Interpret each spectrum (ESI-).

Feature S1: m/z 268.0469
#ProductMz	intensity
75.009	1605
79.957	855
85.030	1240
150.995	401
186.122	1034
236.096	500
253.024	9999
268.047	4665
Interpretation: Candidate ion formulas, none certain: C11H10NO7- 0.40. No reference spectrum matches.

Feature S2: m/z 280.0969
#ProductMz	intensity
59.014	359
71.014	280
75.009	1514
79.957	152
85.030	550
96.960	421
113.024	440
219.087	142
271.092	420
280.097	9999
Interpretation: Candidate ion formulas, none certain: C17H14NO3- 0.23. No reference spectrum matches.

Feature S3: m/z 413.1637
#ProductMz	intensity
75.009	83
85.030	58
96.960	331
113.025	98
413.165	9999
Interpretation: Assigned ions: 113.025 C5H5O3-, 96.960 HO4S-, 75.009 C2H3O3-. Ion C20H29O7S-, likely [M-H]- of C20H30O7S; structure open.
Candidates for C20H30O7S [M-H]-, with the chance of each: 0.28 CC1(COS(=O)(=O)O)C(O)CCC2(C)C3CC=C4C(=O)OCC4CC3CCC12; 0.72 other

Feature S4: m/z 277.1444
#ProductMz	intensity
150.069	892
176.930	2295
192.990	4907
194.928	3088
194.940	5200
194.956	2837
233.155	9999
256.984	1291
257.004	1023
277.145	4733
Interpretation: Neutral losses: CO2 to 233.155. The ion is C16H21O4-. Much of the strong signal is not assigned to this ion.

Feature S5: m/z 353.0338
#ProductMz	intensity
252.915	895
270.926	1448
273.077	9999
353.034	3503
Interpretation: Neutral losses: SO3 to 273.077. Best ion formula, uncertain: C15H13O8S-.
Candidates for C15H14O8S [M-H]-, with the chance of each: 0.17 Dihydronaringenin-O-sulphate, O=C(CCc1ccc(OS(=O)(=O)O)cc1)c1c(O)cc(O)cc1O; 0.08 CC(C(=O)c1c(O)cc(O)cc1O)c1ccc(OS(=O)(=O)O)cc1; 0.75 other

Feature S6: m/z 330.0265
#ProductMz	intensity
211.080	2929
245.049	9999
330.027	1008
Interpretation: Candidate ion formulas, none certain: C16H12NO3S2- 0.15. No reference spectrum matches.

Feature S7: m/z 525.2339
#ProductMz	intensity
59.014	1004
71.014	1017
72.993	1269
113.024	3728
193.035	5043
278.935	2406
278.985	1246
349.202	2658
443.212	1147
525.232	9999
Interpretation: Neutral losses: C6H8O6 to 349.202. Peaks explained: 349.202 C20H29O5-, 193.035 C6H9O7-, 113.024 C5H5O3-, 72.993 C2HO3-, 71.014 C3H3O2-, 59.014 C2H3O2-. Ion C26H37O11-, likely [M-H]- of C26H38O11; structure open.

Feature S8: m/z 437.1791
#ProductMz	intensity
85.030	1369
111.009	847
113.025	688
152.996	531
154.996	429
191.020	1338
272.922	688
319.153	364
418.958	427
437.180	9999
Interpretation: Ion C20H30NaO9-, likely [M+Na-2H]- of C20H32O9; structure open. This ion alone may not settle the call.

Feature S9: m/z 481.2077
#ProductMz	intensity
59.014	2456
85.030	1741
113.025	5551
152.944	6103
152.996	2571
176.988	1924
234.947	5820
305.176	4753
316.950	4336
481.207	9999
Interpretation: Neutral losses: C6H8O6 to 305.176. Main product ions: 305.176 C18H25O4-, 113.025 C5H5O3-. Ion C24H33O10-, likely [M-H]- of C24H34O10; structure open.

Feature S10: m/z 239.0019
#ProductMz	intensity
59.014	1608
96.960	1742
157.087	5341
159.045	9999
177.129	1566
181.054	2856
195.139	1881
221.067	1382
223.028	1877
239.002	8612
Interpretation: Neutral losses: SO3 to 159.045. Ion C10H7O5S-, likely [M-H]- of C10H8O5S; structure open.

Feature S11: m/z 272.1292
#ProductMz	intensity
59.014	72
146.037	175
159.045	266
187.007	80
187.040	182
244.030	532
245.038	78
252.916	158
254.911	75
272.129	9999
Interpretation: Assigned ions: 187.040 C11H7O3-, 159.045 C10H7O2-, 59.014 C2H3O2-. Ion C16H18NO3-, likely [M-H]- of C16H19NO3; structure open.

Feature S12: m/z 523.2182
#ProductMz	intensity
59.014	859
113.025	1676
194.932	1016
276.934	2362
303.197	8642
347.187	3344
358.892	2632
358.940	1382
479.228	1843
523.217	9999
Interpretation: Neutral losses: C6H8O6 to 347.187. Best ion formula, uncertain: C26H35O11-.

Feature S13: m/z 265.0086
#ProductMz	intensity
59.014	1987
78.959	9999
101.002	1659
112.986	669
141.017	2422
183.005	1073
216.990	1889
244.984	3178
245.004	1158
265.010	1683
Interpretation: Neutral losses: HF to 245.004. No confident formula. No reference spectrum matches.

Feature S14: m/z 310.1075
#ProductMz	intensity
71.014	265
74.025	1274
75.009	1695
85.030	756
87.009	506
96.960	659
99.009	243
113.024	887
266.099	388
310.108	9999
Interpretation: Candidate ion formulas, none certain: C10H20N3O6S- 0.67; C18H16NO4- 0.15. If right, neutral C10H21N3O6S, [M-H]-. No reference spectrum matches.

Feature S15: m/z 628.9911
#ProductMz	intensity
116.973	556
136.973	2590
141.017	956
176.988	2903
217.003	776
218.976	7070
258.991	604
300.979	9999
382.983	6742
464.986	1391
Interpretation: Likely inorganic or metal-containing ion.

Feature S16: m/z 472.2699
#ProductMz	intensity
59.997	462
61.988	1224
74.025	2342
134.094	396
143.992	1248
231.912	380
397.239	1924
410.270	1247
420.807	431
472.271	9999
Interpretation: Neutral losses: C2H5NO2 to 397.239. Best ion formula, uncertain: C27H38NO6-.

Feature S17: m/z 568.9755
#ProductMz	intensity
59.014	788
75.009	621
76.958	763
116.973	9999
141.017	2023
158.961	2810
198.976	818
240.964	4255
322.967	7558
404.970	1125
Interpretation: Likely inorganic or metal-containing ion.

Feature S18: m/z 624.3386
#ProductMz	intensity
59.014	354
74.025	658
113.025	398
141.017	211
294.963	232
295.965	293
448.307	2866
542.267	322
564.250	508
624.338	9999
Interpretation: Neutral losses: C6H8O6 to 448.307. Ion C32H50NO11-, likely [M-H]- of C32H51NO11; structure open.
Candidates for C32H51NO11 [M-H]-, with the chance of each: 0.21 Glycochenodeoxycholic acid 3-glucuronide, CC(CCC(=O)NCC(=O)O)C1CCC2C3C(O)CC4CC(OC5OC(C(=O)O)C(O)C(O)C5O)CCC4(C)C3CCC12C; 0.05 CC(CCC(=O)NCC(=O)O)C1CCC2C3CCC4CC(OC5OC(C(=O)O)C(O)C(O)C5O)CCC4(C)C3CC(O)C12C (in silico); 0.74 other

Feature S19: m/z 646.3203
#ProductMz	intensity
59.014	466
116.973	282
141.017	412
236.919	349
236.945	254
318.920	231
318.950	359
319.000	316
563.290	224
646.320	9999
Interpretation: Best ion formula, uncertain: C32H49NNaO11-. This ion alone may not settle the call.

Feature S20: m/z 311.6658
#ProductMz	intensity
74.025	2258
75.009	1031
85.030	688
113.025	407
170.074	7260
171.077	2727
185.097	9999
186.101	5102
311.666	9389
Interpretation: No confident formula. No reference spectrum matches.

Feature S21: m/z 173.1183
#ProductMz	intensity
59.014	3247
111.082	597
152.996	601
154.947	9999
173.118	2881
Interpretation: Best ion formula, uncertain: C9H17O3-.

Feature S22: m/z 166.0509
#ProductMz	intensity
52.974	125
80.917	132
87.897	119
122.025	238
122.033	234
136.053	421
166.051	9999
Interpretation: Ion C8H8NO3-, likely [M-H]- of C8H9NO3; structure open.

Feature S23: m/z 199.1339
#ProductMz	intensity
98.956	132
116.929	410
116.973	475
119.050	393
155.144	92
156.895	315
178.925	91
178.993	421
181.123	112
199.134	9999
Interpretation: Neutral losses: H2O to 181.123, CO2 to 155.144. Best ion formula, uncertain: C11H19O3-.

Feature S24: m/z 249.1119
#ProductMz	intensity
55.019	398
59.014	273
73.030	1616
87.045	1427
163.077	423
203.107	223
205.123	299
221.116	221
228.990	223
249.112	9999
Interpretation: Neutral losses: CO to 221.116, CO2 to 205.123, CH2O2 to 203.107. No confident formula. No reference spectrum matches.

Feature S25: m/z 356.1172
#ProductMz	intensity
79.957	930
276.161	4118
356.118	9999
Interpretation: Neutral losses: SO3 to 276.161. Ion C16H22NO6S-, likely [M-H]- of C16H23NO6S; structure open.

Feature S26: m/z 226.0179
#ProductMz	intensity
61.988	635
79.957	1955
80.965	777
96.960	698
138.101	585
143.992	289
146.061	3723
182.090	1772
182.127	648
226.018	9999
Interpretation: Neutral losses: SO3 to 146.061. Best ion formula, uncertain: C9H8NO4S-.

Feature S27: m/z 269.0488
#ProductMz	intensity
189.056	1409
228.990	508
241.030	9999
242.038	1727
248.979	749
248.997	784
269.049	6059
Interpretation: Neutral losses: HCN to 242.038. [M-H]- of C15H11ClN2O, probably Nordiazepam, OC1=Nc2ccc(Cl)cc2C(c2ccccc2)=NC1.
Candidates for C15H11ClN2O [M-H]-, with the chance of each: 0.84 Nordiazepam, OC1=Nc2ccc(Cl)cc2C(c2ccccc2)=NC1; 0.03 8-chloro-5-phenyl-1,3-dihydro-1,4-benzodiazepin-2-one, O=C1CN=C(c2ccccc2)c2ccc(Cl)cc2N1; 0.13 other

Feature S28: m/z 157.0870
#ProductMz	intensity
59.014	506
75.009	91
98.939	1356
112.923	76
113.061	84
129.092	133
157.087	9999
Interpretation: Ion C8H13O3-, likely [M-H]- of C8H14O3; structure open.

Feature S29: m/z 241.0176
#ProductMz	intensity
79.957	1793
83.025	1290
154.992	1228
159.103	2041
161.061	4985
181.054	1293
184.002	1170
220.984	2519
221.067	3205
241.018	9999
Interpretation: Neutral losses: SO3 to 161.061. Best ion formula, uncertain: C10H9O5S-.

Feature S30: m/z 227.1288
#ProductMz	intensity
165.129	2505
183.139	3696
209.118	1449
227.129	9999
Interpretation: Neutral losses: H2O to 209.118, CO2 to 183.139. Main product ions: 209.118 C12H17O3-, 183.139 C11H19O2-, 165.129 C11H17O-. Tentatively the lipid FA 12:2;O2 (C12H20O4, [M-H]-).

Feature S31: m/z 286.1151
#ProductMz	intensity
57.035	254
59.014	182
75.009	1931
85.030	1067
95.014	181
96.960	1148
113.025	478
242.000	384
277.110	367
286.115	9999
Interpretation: Candidate ion formulas, none certain: C10H24NO4S2- 0.68. Under C10H24NO4S2-: assigned ions: 96.960 HO4S-, 85.030 C4H5O2-, 75.009 C2H3O3-. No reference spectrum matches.

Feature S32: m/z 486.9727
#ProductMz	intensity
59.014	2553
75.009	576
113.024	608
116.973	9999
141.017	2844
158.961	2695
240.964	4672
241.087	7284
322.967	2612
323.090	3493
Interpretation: Likely inorganic or metal-containing ion.

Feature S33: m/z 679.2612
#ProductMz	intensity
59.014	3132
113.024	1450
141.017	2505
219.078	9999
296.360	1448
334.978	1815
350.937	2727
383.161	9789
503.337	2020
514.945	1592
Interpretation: No confident formula. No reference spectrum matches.

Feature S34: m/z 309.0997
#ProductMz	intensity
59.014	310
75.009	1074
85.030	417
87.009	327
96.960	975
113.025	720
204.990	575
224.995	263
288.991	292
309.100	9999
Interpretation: No confident formula. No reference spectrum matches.
